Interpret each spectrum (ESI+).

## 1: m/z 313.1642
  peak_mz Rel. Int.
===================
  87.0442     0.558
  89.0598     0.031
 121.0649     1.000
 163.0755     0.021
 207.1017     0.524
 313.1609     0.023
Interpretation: Likely formula C16H24O6 ([M+H]+, ion C16H25O6+). Estimated probability 0.85. Retention 8.8 min.
Peak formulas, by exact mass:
  87.0442 = C4H7O2+
  121.0649 = C8H9O+
  207.1017 = C12H15O3+
Structure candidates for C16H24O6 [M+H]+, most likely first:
  16% COc1ccc(CCC(=O)OCCOCCOCCO)cc1 (in silico)
  84% not listed

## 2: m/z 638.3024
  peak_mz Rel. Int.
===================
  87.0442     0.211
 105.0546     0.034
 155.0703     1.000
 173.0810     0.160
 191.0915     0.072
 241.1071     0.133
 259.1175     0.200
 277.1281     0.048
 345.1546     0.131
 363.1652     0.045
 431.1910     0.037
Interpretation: [M+NH4]+ of C28H44O15, probably CC(O)CC(=O)OC(C)CC(=O)OC(C)CC(=O)OC(C)CC(=O)OC(C)CC(=O)OC(C)CC(=O)OC(C)CC(=O)O. Likely class: Carboxylic acids and derivatives. Estimated probability 0.75. Retention 8.8 min.
Peak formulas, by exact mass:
  87.0442 = C4H7O2+
  155.0703 = C8H11O3+
  173.0810 = C8H13O4+
  191.0915 = C8H15O5+
  241.1071 = C12H17O5+
  259.1175 = C12H19O6+
  277.1281 = C12H21O7+
  345.1546 = C16H25O8+
  363.1652 = C16H27O9+
Structure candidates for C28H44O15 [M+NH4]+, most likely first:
  75% CC(O)CC(=O)OC(C)CC(=O)OC(C)CC(=O)OC(C)CC(=O)OC(C)CC(=O)OC(C)CC(=O)OC(C)CC(=O)O
  25% not listed

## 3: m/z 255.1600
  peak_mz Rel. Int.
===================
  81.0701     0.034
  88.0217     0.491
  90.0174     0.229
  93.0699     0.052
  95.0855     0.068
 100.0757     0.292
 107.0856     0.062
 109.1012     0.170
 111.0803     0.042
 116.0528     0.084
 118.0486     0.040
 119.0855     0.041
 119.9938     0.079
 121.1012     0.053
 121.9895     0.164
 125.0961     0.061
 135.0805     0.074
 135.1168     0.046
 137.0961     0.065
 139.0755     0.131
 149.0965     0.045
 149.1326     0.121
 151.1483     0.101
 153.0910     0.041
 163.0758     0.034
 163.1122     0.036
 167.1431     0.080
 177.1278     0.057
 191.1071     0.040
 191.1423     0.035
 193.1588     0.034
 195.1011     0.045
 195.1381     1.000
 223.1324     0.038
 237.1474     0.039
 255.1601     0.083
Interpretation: Likely formula C14H22O4 ([M+H]+, ion C14H23O4+). This scan alone may not settle the call. Estimated probability 0.71. Retention 8.5 min.
Peak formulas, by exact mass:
  93.0699 = C7H9+
  95.0855 = C7H11+
  107.0856 = C8H11+
  109.1012 = C8H13+
  111.0803 = C7H11O+
  119.0855 = C9H11+
  121.1012 = C9H13+
  125.0961 = C8H13O+
  135.0805 = C9H11O+
  135.1168 = C10H15+
  137.0961 = C9H13O+
  139.0755 = C8H11O2+
  149.0965 = C10H13O+
  149.1326 = C11H17+
  151.1483 = C11H19+
  153.0910 = C9H13O2+
  167.1431 = C11H19O+
  177.1278 = C12H17O+
  195.1011 = C11H15O3+
  195.1381 = C12H19O2+
  255.1601 = C14H23O4+ precursor

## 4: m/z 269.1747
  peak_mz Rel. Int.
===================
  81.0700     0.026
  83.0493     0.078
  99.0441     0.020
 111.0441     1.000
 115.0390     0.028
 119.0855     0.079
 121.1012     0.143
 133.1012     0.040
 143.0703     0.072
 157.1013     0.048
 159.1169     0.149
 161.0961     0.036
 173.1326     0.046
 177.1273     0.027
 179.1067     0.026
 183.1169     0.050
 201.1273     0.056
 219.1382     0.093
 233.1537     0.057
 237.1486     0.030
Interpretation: Likely formula C15H24O4 ([M+H]+, ion C15H25O4+). Estimated probability 0.75. Retention 8.6 min.
Peak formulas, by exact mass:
  83.0493 = C5H7O+
  111.0441 = C6H7O2+
  119.0855 = C9H11+
  121.1012 = C9H13+
  133.1012 = C10H13+
  143.0703 = C7H11O3+
  157.1013 = C12H13+
  159.1169 = C12H15+
  173.1326 = C13H17+
  183.1169 = C14H15+
  201.1273 = C14H17O+
  219.1382 = C14H19O2+
  233.1537 = C15H21O2+

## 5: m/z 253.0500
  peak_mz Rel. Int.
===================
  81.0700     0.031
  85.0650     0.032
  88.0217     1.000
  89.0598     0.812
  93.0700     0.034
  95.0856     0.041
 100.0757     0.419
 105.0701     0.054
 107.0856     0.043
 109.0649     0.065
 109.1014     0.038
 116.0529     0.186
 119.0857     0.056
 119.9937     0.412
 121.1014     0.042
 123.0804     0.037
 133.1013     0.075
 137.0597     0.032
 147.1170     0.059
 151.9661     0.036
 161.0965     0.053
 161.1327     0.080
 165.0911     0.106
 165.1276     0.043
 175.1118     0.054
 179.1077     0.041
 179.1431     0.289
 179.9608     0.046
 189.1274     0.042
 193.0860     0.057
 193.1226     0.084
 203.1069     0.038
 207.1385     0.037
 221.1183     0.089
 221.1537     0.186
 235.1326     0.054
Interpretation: Likely formula C8H16N2OS3 ([M+H]+, ion C8H17N2OS3+). This scan alone may not settle the call. Estimated probability 0.93. Retention 8.5 min.
Peak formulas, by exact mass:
  88.0217 = C3H6NS+
  95.0856 = C7H11+
  100.0757 = C5H10NO+
  105.0701 = C8H9+
  107.0856 = C8H11+
  109.0649 = C7H9O+
  116.0529 = C5H10NS+
  119.9937 = C3H6NS2+
  179.9608 = C4H6NOS3+
Structure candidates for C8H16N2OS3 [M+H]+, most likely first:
  6% CCN(CC)C(=S)SSC(=O)N(C)C (in silico)
  6% CCN(CC)C(=O)SSC(=S)N(C)C (in silico)
  88% not listed

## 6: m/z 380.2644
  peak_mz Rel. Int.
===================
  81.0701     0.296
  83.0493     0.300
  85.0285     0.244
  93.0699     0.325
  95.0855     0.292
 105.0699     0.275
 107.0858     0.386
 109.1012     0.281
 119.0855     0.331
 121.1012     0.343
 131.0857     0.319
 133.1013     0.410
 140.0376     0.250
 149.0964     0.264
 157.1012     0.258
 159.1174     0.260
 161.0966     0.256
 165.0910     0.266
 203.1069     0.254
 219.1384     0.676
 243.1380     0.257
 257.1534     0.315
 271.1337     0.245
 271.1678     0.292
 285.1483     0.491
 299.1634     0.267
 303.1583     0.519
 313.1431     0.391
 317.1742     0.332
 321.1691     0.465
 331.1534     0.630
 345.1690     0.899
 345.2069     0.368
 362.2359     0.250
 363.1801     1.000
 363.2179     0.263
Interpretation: Ion formula probably C18H38NO7+. Some main peaks are unassigned, so the spectrum may be mixed. Retention 8.7 min.

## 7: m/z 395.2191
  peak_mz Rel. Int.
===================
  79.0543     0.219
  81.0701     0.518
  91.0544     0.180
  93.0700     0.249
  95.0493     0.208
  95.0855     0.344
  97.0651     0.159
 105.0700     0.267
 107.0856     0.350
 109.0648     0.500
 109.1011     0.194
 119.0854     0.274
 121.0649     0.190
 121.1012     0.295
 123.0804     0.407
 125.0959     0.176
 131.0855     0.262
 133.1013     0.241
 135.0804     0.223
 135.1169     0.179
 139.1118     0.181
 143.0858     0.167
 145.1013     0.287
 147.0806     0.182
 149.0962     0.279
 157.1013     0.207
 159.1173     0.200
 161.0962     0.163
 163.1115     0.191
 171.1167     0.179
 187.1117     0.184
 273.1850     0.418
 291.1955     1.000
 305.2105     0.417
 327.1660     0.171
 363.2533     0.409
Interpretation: Candidate ion formulas, none certain: C18H36O7P+ (score 0.40, explains 84%). By mass alone: 171.1167 C13H15+, 163.1115 C11H15O+, 159.1173 C12H15+, 157.1013 C12H13+, 149.0962 C10H13O+, 145.1013 C11H13+, 143.0858 C11H11+, 139.1118 C9H15O+, 135.1169 C10H15+, 135.0804 C9H11O+, 133.1013 C10H13+, 131.0855 C10H11+, 125.0959 C8H13O+, 123.0804 C8H11O+, 121.1012 C9H13+, 121.0649 C8H9O+, 119.0854 C9H11+, 109.1011 C8H13+, 109.0648 C7H9O+, 107.0856 C8H11+, 105.0700 C8H9+, 97.0651 C6H9O+, 95.0855 C7H11+, 95.0493 C6H7O+, 93.0700 C7H9+, 91.0544 C7H7+, 81.0701 C6H9+, 79.0543 C6H7+. Often a marker: 91.0544 (benzyl or tropylium); isomers are possible. Retention 8.8 min.

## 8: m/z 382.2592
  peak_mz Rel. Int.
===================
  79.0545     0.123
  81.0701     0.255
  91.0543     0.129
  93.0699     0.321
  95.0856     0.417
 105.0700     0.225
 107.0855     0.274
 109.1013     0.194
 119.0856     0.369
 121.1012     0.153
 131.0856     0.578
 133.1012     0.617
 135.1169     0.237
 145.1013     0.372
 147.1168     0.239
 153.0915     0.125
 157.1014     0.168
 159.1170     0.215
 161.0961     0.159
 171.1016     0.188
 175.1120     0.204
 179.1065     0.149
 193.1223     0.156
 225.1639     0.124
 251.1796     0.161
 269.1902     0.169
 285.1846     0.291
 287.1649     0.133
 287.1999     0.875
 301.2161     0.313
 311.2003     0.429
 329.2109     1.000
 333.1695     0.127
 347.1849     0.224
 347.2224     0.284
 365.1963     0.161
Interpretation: Likely formula C21H32O5 ([M+NH4]+, ion C21H36NO5+). Estimated probability 0.72. Retention 8.5 min.
Peak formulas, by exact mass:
  79.0545 = C6H7+
  81.0701 = C6H9+
  91.0543 = C7H7+
  93.0699 = C7H9+
  95.0856 = C7H11+
  105.0700 = C8H9+
  107.0855 = C8H11+
  109.1013 = C8H13+
  119.0856 = C9H11+
  121.1012 = C9H13+
  131.0856 = C10H11+
  133.1012 = C10H13+
  135.1169 = C10H15+
  145.1013 = C11H13+
  147.1168 = C11H15+
  153.0915 = C9H13O2+
  157.1014 = C12H13+
  159.1170 = C12H15+
  161.0961 = C11H13O+
  171.1016 = C9H15O3+
  175.1120 = C12H15O+
  179.1065 = C11H15O2+
  193.1223 = C12H17O2+
  251.1796 = C19H23+
  269.1902 = C19H25O+
  285.1846 = C19H25O2+
  287.1649 = C18H23O3+
  287.1999 = C19H27O2+
  301.2161 = C20H29O2+
  311.2003 = C21H27O2+
  329.2109 = C21H29O3+
  347.2224 = C21H31O4+

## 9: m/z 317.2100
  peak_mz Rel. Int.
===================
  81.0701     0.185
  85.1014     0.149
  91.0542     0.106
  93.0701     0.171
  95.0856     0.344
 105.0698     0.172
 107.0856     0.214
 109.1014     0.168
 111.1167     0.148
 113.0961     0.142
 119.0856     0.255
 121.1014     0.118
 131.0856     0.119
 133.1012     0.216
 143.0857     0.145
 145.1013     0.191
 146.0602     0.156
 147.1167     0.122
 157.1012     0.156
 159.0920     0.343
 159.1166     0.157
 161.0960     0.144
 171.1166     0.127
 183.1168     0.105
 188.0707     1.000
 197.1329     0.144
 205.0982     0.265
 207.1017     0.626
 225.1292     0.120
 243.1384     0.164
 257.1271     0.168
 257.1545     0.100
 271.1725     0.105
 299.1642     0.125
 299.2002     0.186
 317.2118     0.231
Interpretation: Neutral losses: H2O to 299.2002. By mass alone: 171.1166 C13H15+, 159.1166 C12H15+, 157.1012 C12H13+, 147.1167 C11H15+, 145.1013 C11H13+, 143.0857 C11H11+, 133.1012 C10H13+, 131.0856 C10H11+, 121.1014 C9H13+, 119.0856 C9H11+, 113.0961 C7H13O+, 111.1167 C8H15+, 109.1014 C8H13+, 107.0856 C8H11+, 105.0698 C8H9+, 95.0856 C7H11+, 93.0701 C7H9+, 91.0542 C7H7+, 85.1014 C6H13+, 81.0701 C6H9+. Retention 8.5 min.

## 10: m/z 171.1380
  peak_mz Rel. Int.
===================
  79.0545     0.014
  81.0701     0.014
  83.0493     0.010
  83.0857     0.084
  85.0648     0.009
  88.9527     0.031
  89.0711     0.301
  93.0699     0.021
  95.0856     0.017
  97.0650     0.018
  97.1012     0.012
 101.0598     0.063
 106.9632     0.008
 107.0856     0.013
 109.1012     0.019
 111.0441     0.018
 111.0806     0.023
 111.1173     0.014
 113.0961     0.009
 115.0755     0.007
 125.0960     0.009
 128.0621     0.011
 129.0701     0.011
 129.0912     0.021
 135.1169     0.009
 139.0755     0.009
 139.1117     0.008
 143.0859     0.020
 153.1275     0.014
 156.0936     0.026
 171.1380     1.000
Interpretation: Likely formula C10H18O2 ([M+H]+, ion C10H19O2+). Retention 8.7 min.

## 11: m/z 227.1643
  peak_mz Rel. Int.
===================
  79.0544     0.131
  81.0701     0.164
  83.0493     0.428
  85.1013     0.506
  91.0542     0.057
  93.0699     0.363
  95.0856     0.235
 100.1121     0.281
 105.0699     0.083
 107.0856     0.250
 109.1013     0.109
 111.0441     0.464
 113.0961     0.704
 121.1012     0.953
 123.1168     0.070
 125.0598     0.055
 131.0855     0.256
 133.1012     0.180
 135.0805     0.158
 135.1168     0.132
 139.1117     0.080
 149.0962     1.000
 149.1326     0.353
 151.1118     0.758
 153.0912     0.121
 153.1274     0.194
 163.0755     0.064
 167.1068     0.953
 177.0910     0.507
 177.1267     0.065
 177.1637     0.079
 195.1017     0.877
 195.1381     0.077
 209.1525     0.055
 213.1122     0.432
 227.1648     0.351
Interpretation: Likely formula C13H22O3 ([M+H]+, ion C13H23O3+). Estimated probability 0.77. Retention 8.8 min.
Peak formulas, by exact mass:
  79.0544 = C6H7+
  81.0701 = C6H9+
  83.0493 = C5H7O+
  85.1013 = C6H13+
  91.0542 = C7H7+
  93.0699 = C7H9+
  95.0856 = C7H11+
  105.0699 = C8H9+
  107.0856 = C8H11+
  109.1013 = C8H13+
  111.0441 = C6H7O2+
  113.0961 = C7H13O+
  121.1012 = C9H13+
  123.1168 = C9H15+
  125.0598 = C7H9O2+
  131.0855 = C10H11+
  133.1012 = C10H13+
  135.1168 = C10H15+
  139.1117 = C9H15O+
  149.0962 = C10H13O+
  149.1326 = C11H17+
  151.1118 = C10H15O+
  153.0912 = C9H13O2+
  153.1274 = C10H17O+
  167.1068 = C10H15O2+
  177.1267 = C12H17O+
  195.1381 = C12H19O2+
  227.1648 = C13H23O3+ precursor

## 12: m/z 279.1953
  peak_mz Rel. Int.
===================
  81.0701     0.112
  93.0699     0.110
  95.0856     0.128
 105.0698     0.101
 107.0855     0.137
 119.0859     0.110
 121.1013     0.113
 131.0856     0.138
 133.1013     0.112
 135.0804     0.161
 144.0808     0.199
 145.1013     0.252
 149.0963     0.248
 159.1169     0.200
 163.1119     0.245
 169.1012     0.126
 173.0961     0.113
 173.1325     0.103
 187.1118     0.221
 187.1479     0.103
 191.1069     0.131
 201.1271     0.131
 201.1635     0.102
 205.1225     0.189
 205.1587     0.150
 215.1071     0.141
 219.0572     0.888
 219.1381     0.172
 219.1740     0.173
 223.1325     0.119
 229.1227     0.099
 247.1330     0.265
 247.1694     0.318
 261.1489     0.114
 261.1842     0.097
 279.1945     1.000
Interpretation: The ion is C17H27O3+. Estimated probability 0.99. Retention 8.5 min.
Peak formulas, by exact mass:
  81.0701 = C6H9+
  93.0699 = C7H9+
  95.0856 = C7H11+
  105.0698 = C8H9+
  107.0855 = C8H11+
  119.0859 = C9H11+
  121.1013 = C9H13+
  131.0856 = C10H11+
  133.1013 = C10H13+
  135.0804 = C9H11O+
  145.1013 = C11H13+
  149.0963 = C10H13O+
  159.1169 = C12H15+
  163.1119 = C11H15O+
  173.1325 = C13H17+
  187.1479 = C14H19+
  191.1069 = C12H15O2+
  201.1271 = C14H17O+
  201.1635 = C15H21+
  205.1225 = C13H17O2+
  205.1587 = C14H21O+
  219.1381 = C14H19O2+
  219.1740 = C15H23O+
  223.1325 = C13H19O3+
  247.1694 = C16H23O2+
  261.1842 = C17H25O2+
  279.1945 = C17H27O3+ precursor

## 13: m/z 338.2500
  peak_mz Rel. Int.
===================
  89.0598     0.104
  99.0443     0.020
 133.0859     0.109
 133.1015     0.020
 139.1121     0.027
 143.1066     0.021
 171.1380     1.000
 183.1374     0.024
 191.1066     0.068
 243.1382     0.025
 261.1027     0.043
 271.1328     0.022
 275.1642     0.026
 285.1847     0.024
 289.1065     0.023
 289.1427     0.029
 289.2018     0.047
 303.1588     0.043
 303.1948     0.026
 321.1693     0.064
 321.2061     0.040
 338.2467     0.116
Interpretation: By mass alone: 133.0859 C6H13O3+, 89.0598 C4H9O2+. Retention 8.8 min.

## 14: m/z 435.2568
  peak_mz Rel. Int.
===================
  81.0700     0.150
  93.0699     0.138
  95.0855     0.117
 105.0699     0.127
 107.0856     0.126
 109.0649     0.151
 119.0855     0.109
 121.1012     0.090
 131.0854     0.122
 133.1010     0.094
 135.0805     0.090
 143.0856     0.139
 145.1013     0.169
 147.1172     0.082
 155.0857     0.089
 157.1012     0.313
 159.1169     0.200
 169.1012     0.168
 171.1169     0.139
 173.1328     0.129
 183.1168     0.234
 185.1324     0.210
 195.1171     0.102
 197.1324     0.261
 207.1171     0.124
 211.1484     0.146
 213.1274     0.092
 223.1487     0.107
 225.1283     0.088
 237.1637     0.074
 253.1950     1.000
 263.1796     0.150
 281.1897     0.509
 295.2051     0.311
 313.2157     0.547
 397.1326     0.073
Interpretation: Ion formula probably C25H39O4S+. Estimated probability 0.53. Retention 8.6 min.
Peak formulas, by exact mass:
  81.0700 = C6H9+
  93.0699 = C7H9+
  95.0855 = C7H11+
  105.0699 = C8H9+
  107.0856 = C8H11+
  109.0649 = C7H9O+
  119.0855 = C9H11+
  121.1012 = C9H13+
  131.0854 = C10H11+
  133.1010 = C10H13+
  135.0805 = C9H11O+
  143.0856 = C11H11+
  145.1013 = C11H13+
  147.1172 = C11H15+
  155.0857 = C12H11+
  157.1012 = C12H13+
  159.1169 = C12H15+
  169.1012 = C13H13+
  171.1169 = C13H15+
  173.1328 = C13H17+
  183.1168 = C14H15+
  185.1324 = C14H17+
  195.1171 = C15H15+
  197.1324 = C15H17+
  207.1171 = C16H15+
  211.1484 = C16H19+
  213.1274 = C15H17O+
  223.1487 = C17H19+
  225.1283 = C16H17O+
  237.1637 = C18H21+
  253.1950 = C19H25+
  281.1897 = C20H25O+
  295.2051 = C21H27O+
  313.2157 = C21H29O2+

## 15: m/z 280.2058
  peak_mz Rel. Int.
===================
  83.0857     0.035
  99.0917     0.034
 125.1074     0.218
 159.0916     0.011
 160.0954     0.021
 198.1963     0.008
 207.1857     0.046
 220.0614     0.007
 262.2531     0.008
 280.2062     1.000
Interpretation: The ion is C20H26N+. This scan alone may not settle the call. Retention 8.6 min.

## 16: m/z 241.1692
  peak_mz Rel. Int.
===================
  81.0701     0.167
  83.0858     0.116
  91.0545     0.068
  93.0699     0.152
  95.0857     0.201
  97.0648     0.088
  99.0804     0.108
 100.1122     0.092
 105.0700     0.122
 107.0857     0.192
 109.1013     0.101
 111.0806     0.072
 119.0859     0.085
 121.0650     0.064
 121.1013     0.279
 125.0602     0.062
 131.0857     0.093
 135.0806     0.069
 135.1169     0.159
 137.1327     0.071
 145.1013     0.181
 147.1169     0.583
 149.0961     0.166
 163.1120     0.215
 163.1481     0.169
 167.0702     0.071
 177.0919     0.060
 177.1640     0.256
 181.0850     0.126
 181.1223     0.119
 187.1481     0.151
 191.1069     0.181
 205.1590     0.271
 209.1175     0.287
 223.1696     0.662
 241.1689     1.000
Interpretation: By mass alone: 163.1481 C12H19+, 147.1169 C11H15+, 145.1013 C11H13+, 137.1327 C10H17+, 135.1169 C10H15+, 131.0857 C10H11+, 121.1013 C9H13+, 119.0859 C9H11+, 109.1013 C8H13+, 107.0857 C8H11+, 105.0700 C8H9+, 100.1122 C6H14N+, 95.0857 C7H11+, 93.0699 C7H9+, 91.0545 C7H7+, 83.0858 C6H11+, 81.0701 C6H9+. Retention 8.5 min.

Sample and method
Source given for the study: environmental samples
MS platform: Q Exactive
Study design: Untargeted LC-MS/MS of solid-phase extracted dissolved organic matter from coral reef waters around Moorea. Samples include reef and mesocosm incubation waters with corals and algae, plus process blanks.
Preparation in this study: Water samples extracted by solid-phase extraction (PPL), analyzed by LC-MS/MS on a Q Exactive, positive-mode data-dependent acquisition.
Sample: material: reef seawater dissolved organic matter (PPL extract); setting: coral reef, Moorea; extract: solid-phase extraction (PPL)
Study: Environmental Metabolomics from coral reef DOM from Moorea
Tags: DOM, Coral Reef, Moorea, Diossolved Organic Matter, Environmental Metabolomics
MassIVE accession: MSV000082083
